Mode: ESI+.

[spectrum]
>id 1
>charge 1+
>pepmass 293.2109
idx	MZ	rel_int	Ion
1	55.0549	142	C4H7+
2	67.0549	295	C5H7+
3	69.0705	245	C5H9+
4	71.0497	102	C4H7O+
5	79.0548	176	C6H7+
6	81.0704	430	C6H9+
7	83.0861	139	C6H11+
8	86.0064	532
9	91.0547	101	C7H7+
10	93.0703	259	C7H9+
11	95.0495	73	C6H7O+
12	95.0859	371	C7H11+
13	97.0651	89	C6H9O+
14	97.1016	79	C7H13+
15	105.0701	117	C8H9+
16	107.0494	124	C7H7O+
17	107.0858	204	C8H11+
18	109.1014	244	C8H13+
19	119.0856	131	C9H11+
20	121.1013	256
21	123.1169	110	C9H15+
22	129.9957	119
23	131.0855	86
24	133.1012	160
25	135.1168	111
26	145.1010	100
27	147.1169	100
28	149.0962	79
29	153.0912	71	C9H13O2+
30	159.1168	87
31	208.0158	999
32	209.0194	130
33	210.0129	368
34	275.2001	80	C18H27O2+ (loss of H2O)
35	279.0758	193
36	293.2113	182	C18H29O3+ precursor
-> The ion is C18H29O3+. RT 7.4 min.

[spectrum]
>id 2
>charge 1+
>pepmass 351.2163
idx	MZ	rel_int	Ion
1	69.0705	170	C5H9+
2	74.0970	713
3	81.0704	373	C6H9+
4	93.0703	269	C7H9+
5	95.0859	407	C7H11+
6	105.0702	196	C8H9+
7	107.0858	443	C8H11+
8	109.1014	368	C8H13+
9	119.0857	267	C9H11+
10	121.1014	486
11	123.1170	200	C9H15+
12	131.0855	184
13	133.1011	293
14	135.1168	199
15	145.1012	405
16	147.1168	304
17	149.0960	183
18	157.1010	158
19	159.1167	373
20	161.1326	173	C12H17+
21	167.1066	250	C10H15O2+
22	171.1167	151
23	173.1324	250
24	177.1273	328	C12H17O+
25	185.1325	154	C14H17+
26	201.1635	178	C15H21+
27	227.1795	193	C17H23+
28	253.1944	205	C19H25+ (loss of CH6O5)
29	257.1895	187	C18H25O+ (loss of C2H6O4)
30	271.2054	999	C19H27O+ (loss of CH4O4)
31	272.2086	224
32	273.1846	179	C18H25O2+ (loss of C2H6O3)
33	275.2005	489	C18H27O2+ (loss of C2H4O3)
34	287.2001	169	C19H27O2+ (loss of CH2O2 + H2O)
35	293.2113	150	C18H29O3+ (loss of C2H2O2)
36	351.2150	183	C20H31O5+ precursor
-> C20H31O5+; most likely C20H30O5 as [M+H]+. No structure assigned. RT 7.4 min.

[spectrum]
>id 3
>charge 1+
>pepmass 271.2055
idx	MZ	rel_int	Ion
1	69.0705	236	C5H9+
2	71.0497	424	C4H7O+
3	81.0704	344	C6H9+
4	93.0702	249	C7H9+
5	95.0859	492	C7H11+
6	105.0701	282	C8H9+
7	107.0857	276	C8H11+
8	109.1014	522	C8H13+
9	119.0857	341	C9H11+
10	121.1013	255
11	131.0855	414
12	133.1011	311
13	135.0804	307	C9H11O+
14	143.0854	459	C11H11+
15	145.1011	534
16	147.0804	270
17	147.1167	263
18	149.0961	631
19	155.0854	306	C12H11+
20	157.1012	424
21	159.1167	594
22	169.1011	330	C13H13+
23	171.1167	601
24	173.1324	383
25	183.1166	344	C14H15+ (loss of C5H12O)
26	185.1324	331	C14H17+ (loss of C5H10O)
27	189.1272	407	C13H17O+ (loss of C6H10)
28	197.1322	516	C15H17+ (loss of C4H10O)
29	199.1480	526	C15H19+ (loss of C4H8O)
30	211.1477	270	C16H19+ (loss of C3H8O)
31	213.1633	244	C16H21+ (loss of C3H6O)
32	227.1429	265	C16H19O+ (loss of C3H8)
33	238.1712	314	C18H22+•
34	253.1951	391	C19H25+ (loss of H2O)
35	256.0724	999
36	271.2055	585	C19H27O+ precursor
-> The ion is C19H27O+. RT 7.3 min.

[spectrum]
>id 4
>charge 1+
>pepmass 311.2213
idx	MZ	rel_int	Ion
1	67.0548	146	C5H7+
2	69.0704	127	C5H9+
3	81.0704	207	C6H9+
4	93.0703	173	C7H9+
5	95.0859	429	C7H11+
6	105.0702	107	C8H9+
7	107.0494	423	C7H7O+
8	107.0858	182	C8H11+
9	109.1014	211	C8H13+
10	119.0856	160	C9H11+
11	121.1014	106
12	131.0856	123
13	133.0648	104	C9H9O+
14	133.1011	142
15	137.0596	352	C8H9O2+
16	137.0959	124	C9H13O+
17	145.0647	267	C10H9O+
18	145.1011	145
19	147.0805	155
20	155.1065	164	C9H15O2+
21	157.1010	108
22	159.0803	336	C11H11O+
23	159.1164	98
24	161.0960	107	C11H13O+
25	171.1166	124
26	183.1170	101
27	185.0959	999
28	186.0994	126
29	197.0963	187
30	197.1315	95
31	211.1115	329
32	225.1271	146
33	267.1737	475
34	268.1771	94
35	281.0804	124
36	300.0624	359
-> Ion formula probably C18H31O4+. RT 7.4 min.

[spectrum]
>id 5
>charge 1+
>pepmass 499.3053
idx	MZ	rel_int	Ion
1	55.0549	432	C4H7+
2	67.0549	549	C5H7+
3	69.0705	274	C5H9+
4	74.0970	393
5	79.0548	343	C6H7+
6	81.0704	790	C6H9+
7	83.0861	527	C6H11+
8	91.0547	414	C7H7+
9	93.0703	484	C7H9+
10	95.0859	617	C7H11+
11	97.1016	725	C7H13+
12	105.0702	334	C8H9+
13	107.0858	577	C8H11+
14	109.1015	357	C8H13+
15	119.0857	438	C9H11+
16	121.1013	475
17	125.0962	674	C8H13O+
18	131.0856	307
19	133.1012	571
20	135.0805	251	C9H11O+
21	135.1169	320
22	145.1012	446
23	147.1168	395
24	149.0961	618
25	157.1010	191
26	159.1168	437
27	161.1325	194	C12H17+
28	163.1117	588	C11H15O+
29	171.1168	223
30	173.1325	289
31	177.1275	185	C12H17O+
32	189.1119	286	C9H17O4+
33	257.1896	192	C18H25O+
34	275.2004	999	C18H27O2+
35	276.2039	241
36	293.2114	190	C18H29O3+
-> Ion formula probably C30H43O6+. RT 7.3 min.

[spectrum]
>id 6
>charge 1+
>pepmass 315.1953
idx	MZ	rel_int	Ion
1	67.0548	74	C5H7+
2	69.0705	88	C5H9+
3	81.0704	162	C6H9+
4	93.0703	85	C7H9+
5	95.0859	185	C7H11+
6	107.0858	128	C8H11+
7	109.1014	144	C8H13+
8	119.0856	62	C9H11+
9	121.1012	128
10	123.1169	75	C9H15+
11	131.0856	58
12	133.1012	80
13	135.1167	59
14	145.1011	72
15	147.0804	186
16	147.1167	73
17	149.0960	200
18	159.1166	80
19	161.0960	70	C11H13O+
20	163.1115	72	C11H15O+
21	187.1117	159	C13H15O+
22	197.1323	58	C15H17+
23	213.1272	306	C15H17O+
24	227.1428	117	C16H19O+ (loss of C4H8O2)
25	251.1788	63	C19H23+ (loss of CH2O2 + H2O)
26	253.1943	69
27	269.1896	650	C19H25O+ (loss of CH2O2)
28	270.1932	155
29	271.2043	159
30	279.2316	74
31	297.1844	79	C20H25O2+ (loss of H2O)
32	299.0550	89
33	299.1995	71
34	300.0624	999
35	301.0657	200
36	315.1949	243	C20H27O3+ precursor
-> The ion is C20H27O3+. RT 7.4 min.
Chance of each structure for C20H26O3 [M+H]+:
- 15% CC(C)c1ccc2c(c1)C(=O)CC1C(C)(C(=O)O)CCCC21C
- 6% 12-Oxograndiflorenic acid, C=C1CC23CCC4C(C)(C(=O)O)CCCC4(C)C2=CC(=O)C1C3
- 3% C=CC1(C)C=C2CCC3C(C)(C(=O)O)CCCC3(C)C2=CC1=O (in silico)
- 76% not listed

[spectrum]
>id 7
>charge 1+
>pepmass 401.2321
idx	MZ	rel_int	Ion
1	55.0549	117	C4H7+
2	57.0706	125	C4H9+
3	67.0549	105	C5H7+
4	69.0705	173	C5H9+
5	74.0970	999
6	81.0704	243	C6H9+
7	83.0860	98	C6H11+
8	93.0703	174	C7H9+
9	95.0860	245	C7H11+
10	105.0702	125	C8H9+
11	107.0858	203	C8H11+
12	109.1014	220	C8H13+
13	119.0856	177	C9H11+
14	121.1014	170
15	123.1170	156	C9H15+
16	131.0856	135
17	133.1012	153
18	135.1168	117
19	145.0648	206	C10H9O+
20	145.1013	161
21	147.0804	385
22	147.1168	134
23	149.0962	107
24	157.1014	100
25	159.0805	363	C11H11O+
26	159.1166	156
27	161.0963	164	C11H13O+
28	173.0961	267	C12H13O+
29	173.1322	93
30	175.1119	100	C12H15O+
31	187.1118	478	C13H15O+
32	199.1122	110	C14H15O+
33	201.1274	144	C14H17O+
34	213.1275	125	C15H17O+
35	283.2052	237	C20H27O+
36	401.2357	151	C24H33O5+ precursor
-> The ion is C24H33O5+. RT 7.4 min.

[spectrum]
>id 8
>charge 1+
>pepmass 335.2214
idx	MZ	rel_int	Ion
1	69.0705	146	C5H9+
2	74.0970	157
3	81.0704	221	C6H9+
4	93.0703	193	C7H9+
5	95.0859	363	C7H11+
6	105.0702	161	C8H9+
7	107.0858	262	C8H11+
8	109.1015	258	C8H13+
9	119.0857	377	C9H11+
10	121.1013	410
11	123.1170	180	C9H15+
12	131.0856	155
13	133.1013	218
14	135.1169	195
15	145.1012	224
16	147.1169	201
17	151.1118	122	C10H15O+
18	157.1012	181
19	159.1169	269
20	161.1324	137	C12H17+
21	165.1274	138	C11H17O+
22	171.1168	146
23	173.1325	376
24	187.1482	175	C14H19+
25	197.1325	270
26	199.1481	142	C15H19+
27	215.1430	243	C15H19O+
28	243.2106	267	C18H27+ (loss of C2H4O4)
29	253.1949	389	C19H25+ (loss of CH6O4)
30	271.2054	999	C19H27O+ (loss of CH2O2 + H2O)
31	272.2087	235
32	289.2151	125
33	299.1998	123
34	317.2108	846	C20H29O3+ (loss of H2O)
35	318.2143	223
36	335.2220	142	C20H31O4+ precursor
-> C20H31O4+; most likely C20H30O4 as [M+H]+. No structure assigned. RT 7.3 min.
Chance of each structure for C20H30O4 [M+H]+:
- 23% C=CC1(C)CC(O)C2(CCC3C(C)(C(=O)O)CCCC3(C)C2=O)C1
- 9% CC1(C(=O)O)CCCC2(C)C3CCC4CC3(CCC12)CC4C(=O)O
- 7% Agathic acid, C=C1CCC2C(C)(C(=O)O)CCCC2(C)C1CCC(C)=CC(=O)O
- 61% not listed

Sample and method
Source given for the study: environmental samples
Mass spectrometer: Q Exactive HF
Preparation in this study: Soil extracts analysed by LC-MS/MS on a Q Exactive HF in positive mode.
Method: positive mode LC-MS/MS, Q Exactive HF
Material: forest soil
Setting: forest
Title: Tuebingen Forest Soil Meta-Metabolome
Accession: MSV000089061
